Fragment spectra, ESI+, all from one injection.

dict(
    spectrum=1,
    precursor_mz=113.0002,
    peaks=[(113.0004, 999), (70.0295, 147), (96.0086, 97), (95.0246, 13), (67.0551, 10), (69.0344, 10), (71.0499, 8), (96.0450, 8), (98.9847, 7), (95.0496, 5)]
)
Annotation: Tentative composition CH6O4P+. May be an in-source fragment. It comes off at 0.4 min.

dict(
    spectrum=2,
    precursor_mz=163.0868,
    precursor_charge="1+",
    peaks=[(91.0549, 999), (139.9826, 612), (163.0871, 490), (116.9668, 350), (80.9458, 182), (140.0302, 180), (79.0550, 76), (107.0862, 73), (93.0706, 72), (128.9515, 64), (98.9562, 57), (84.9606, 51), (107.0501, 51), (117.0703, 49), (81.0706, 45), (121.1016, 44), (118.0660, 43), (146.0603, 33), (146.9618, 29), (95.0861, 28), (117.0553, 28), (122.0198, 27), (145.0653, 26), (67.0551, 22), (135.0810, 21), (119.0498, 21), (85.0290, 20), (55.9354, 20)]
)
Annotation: Tentative composition C9H11N2O+. The call may need more than this one scan. It comes off at 0.6 min.

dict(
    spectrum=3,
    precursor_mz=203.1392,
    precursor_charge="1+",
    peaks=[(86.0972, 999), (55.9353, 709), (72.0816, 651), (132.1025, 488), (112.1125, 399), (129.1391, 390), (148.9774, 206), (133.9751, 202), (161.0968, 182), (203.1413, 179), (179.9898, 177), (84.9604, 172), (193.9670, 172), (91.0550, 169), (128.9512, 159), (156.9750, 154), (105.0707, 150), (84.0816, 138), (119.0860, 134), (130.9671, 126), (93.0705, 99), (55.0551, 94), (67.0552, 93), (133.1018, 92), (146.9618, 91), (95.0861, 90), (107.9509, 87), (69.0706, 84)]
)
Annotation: Tentative composition C9H19N2O3+. Likely class: Carboxylic acids and derivatives. It comes off at 0.7 min.
Ranked candidates for C9H18N2O3 [M+H]+: Ala-Leu, CC(C)CC(NC(=O)C(C)N)C(=O)O, p=11%; Ala-Ile, CCC(C)C(NC(=O)C(C)N)C(=O)O, p=9%; Leu-ala, CC(C)CC(N)C(=O)NC(C)C(=O)O, p=5%; something else, p=75%
Peak formulas, by exact mass: 55.0551: C4H7+ (loss of C5H12N2O3); 67.0552: C5H7+ (loss of C4H12N2O3); 69.0706: C5H9+ (loss of C4H10N2O3); 72.0816: C4H10N+ (loss of C5H9NO3); 84.0816: C5H10N+ (loss of C4H9NO3); 86.0972: C5H12N+ (loss of C4H7NO3); 91.0550: C7H7+ (loss of C2H12N2O3); 93.0705: C7H9+ (loss of C2H10N2O3); 95.0861: C7H11+ (loss of C2H8N2O3); 105.0707: C8H9+ (loss of CH10N2O3); 112.1125: C7H14N+ (loss of C2H5NO3); 129.1391: C7H17N2+ (loss of C2H2O3); 132.1025: C6H14NO2+ (loss of C3H5NO); 203.1413: precursor

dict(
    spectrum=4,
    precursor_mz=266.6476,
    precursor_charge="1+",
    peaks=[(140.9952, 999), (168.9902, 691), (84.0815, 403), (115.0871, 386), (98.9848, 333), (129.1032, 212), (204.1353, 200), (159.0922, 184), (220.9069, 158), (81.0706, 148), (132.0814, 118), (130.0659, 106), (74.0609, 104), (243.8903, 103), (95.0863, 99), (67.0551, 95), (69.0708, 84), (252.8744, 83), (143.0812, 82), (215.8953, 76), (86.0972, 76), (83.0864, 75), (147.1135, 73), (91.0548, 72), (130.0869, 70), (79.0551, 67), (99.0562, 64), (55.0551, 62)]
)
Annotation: Fragments with one fitting formula: 55.0551 C4H7+. It comes off at 1.4 min.

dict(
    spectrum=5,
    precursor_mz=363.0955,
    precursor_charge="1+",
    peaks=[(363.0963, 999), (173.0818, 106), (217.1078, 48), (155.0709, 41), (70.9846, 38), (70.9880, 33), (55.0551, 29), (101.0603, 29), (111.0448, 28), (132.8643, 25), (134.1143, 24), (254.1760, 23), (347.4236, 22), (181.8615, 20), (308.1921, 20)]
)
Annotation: Tentative composition C18H16N2NaO5+. This ion alone may not settle the call. It comes off at 2.5 min.

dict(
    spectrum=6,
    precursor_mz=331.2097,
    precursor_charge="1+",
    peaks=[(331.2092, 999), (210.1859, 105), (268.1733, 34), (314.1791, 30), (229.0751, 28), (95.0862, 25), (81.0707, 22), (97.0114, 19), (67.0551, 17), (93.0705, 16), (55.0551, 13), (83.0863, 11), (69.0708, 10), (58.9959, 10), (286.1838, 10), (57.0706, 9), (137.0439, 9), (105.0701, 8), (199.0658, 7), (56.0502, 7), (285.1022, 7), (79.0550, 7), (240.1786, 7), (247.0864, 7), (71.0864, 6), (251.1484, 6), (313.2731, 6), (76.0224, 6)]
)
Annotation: Tentative composition C15H32NaO6+. This ion alone may not settle the call. It comes off at 2.5 min.

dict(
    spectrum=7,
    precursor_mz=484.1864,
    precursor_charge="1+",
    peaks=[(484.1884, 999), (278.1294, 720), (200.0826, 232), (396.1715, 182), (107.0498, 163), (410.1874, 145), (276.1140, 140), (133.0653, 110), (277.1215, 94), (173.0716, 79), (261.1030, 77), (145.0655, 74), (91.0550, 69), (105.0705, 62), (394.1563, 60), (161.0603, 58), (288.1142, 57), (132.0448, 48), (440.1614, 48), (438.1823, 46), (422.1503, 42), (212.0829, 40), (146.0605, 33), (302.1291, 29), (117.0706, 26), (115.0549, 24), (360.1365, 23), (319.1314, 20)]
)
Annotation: C28H26N3O5+; most likely C28H25N3O5 as [M+H]+. No structure assigned. It comes off at 2.5 min.
Peak formulas, by exact mass: 91.0550: C7H7+; 105.0705: C8H9+; 107.0498: C7H7O+; 132.0448: C8H6NO+; 133.0653: C9H9O+; 145.0655: C10H9O+; 146.0605: C9H8NO+; 161.0603: C10H9O2+; 173.0716: C10H9N2O+; 200.0826: C11H10N3O+; 212.0829: C12H10N3O+; 261.1030: C17H13N2O+; 276.1140: C17H14N3O+; 277.1215: C17H15N3O+•; 278.1294: C17H16N3O+; 288.1142: C18H14N3O+ (loss of C10H12O4); 394.1563: C25H20N3O2+ (loss of C3H6O3); 396.1715: C25H22N3O2+ (loss of C3H4O3); 410.1874: C26H24N3O2+ (loss of C2H2O3); 438.1823: C27H24N3O3+ (loss of CH2O2); 440.1614: C26H22N3O4+ (loss of C2H4O); 484.1884: precursor

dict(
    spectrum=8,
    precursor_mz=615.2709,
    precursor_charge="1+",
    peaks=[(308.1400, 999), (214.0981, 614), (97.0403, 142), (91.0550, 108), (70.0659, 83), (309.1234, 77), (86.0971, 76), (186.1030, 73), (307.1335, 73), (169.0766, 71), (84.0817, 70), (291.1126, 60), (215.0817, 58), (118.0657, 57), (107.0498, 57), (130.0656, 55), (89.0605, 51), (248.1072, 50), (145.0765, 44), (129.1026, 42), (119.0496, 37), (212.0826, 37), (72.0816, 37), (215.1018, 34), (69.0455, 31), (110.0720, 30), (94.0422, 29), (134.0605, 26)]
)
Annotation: The ion at 308.1400 would be the monomer if this is a proton-bound dimer. Fragments with one fitting formula: 130.0656 C9H8N+, 118.0657 C8H8N+, 107.0498 C7H7O+, 97.0403 C4H5N2O+, 91.0550 C7H7+, 89.0605 C4H9O2+, 86.0971 C5H12N+, 84.0817 C5H10N+, 70.0659 C4H8N+. It comes off at 2.5 min.

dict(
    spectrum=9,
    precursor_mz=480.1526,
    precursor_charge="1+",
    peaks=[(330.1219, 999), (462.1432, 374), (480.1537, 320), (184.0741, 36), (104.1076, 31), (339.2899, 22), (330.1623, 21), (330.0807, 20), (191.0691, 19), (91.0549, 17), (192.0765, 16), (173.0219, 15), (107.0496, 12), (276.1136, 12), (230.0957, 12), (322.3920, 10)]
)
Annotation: Tentative composition C26H23N3NaO5+. This ion alone may not settle the call. It comes off at 2.6 min.
Peak formulas, by exact mass: 330.1219: C18H17N3NaO2+ (loss of C8H6O3); 462.1432: C26H21N3NaO4+ (loss of H2O); 480.1537: precursor

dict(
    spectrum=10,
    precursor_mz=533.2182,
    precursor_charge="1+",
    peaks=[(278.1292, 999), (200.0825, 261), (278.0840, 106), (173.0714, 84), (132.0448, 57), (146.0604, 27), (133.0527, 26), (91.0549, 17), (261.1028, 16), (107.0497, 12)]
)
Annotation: Tentative formulas, best first: C32H29N4O4+, score 0.09. It comes off at 2.6 min.

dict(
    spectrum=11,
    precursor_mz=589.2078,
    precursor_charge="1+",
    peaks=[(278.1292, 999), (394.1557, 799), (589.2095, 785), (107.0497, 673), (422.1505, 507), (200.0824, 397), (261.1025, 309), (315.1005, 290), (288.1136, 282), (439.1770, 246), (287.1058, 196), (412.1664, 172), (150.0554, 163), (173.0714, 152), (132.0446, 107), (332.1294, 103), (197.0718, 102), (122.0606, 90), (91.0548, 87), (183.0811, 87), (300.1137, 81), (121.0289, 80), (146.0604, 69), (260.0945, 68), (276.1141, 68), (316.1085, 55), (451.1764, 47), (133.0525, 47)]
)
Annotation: Fragments with one fitting formula: 122.0606 C7H8NO+, 107.0497 C7H7O+, 91.0548 C7H7+. It comes off at 2.7 min.

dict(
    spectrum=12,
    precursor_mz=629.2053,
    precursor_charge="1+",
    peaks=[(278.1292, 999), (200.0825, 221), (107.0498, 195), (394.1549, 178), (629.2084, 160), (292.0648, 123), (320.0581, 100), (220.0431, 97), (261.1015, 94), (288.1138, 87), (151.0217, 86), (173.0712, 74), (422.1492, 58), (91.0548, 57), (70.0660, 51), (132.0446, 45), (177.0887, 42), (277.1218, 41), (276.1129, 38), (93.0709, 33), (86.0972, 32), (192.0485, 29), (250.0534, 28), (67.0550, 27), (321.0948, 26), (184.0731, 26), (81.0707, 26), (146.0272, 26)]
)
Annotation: Fragments with one fitting formula: 107.0498 C7H7O+, 91.0548 C7H7+, 70.0660 C4H8N+. It comes off at 2.8 min.

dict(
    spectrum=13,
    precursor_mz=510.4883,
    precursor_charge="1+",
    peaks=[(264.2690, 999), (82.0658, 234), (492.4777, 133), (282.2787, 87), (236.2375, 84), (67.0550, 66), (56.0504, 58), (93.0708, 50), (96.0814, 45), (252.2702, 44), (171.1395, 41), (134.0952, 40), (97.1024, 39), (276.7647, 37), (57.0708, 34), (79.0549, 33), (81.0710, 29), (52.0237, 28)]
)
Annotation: Tentatively the lipid Cer 32:1;O2 (C32H63NO3, [M+H]+). It comes off at 3.9 min.
Peak formulas, by exact mass: 56.0504: C3H6N+; 67.0550: C5H7+; 82.0658: C5H8N+; 93.0708: C7H9+; 96.0814: C6H10N+; 171.1395: C10H19O2+; 252.2702: C17H34N+; 264.2690: C18H34N+

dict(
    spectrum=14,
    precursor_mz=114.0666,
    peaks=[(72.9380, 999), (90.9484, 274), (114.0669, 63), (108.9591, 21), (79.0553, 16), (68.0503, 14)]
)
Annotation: Tentative composition C4H8N3O+. Some main peaks are unassigned, so the spectrum may be mixed. It comes off at 7.5 min.

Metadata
Sample origin: Mus musculus
Instrument: Q Exactive Plus
Treatment: uninfected control
Method: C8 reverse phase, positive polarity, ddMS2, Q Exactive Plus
Material: lung tissue
Latitude and longitude as deposited: 35.19 N, 97.44 W
Health: healthy
Extract: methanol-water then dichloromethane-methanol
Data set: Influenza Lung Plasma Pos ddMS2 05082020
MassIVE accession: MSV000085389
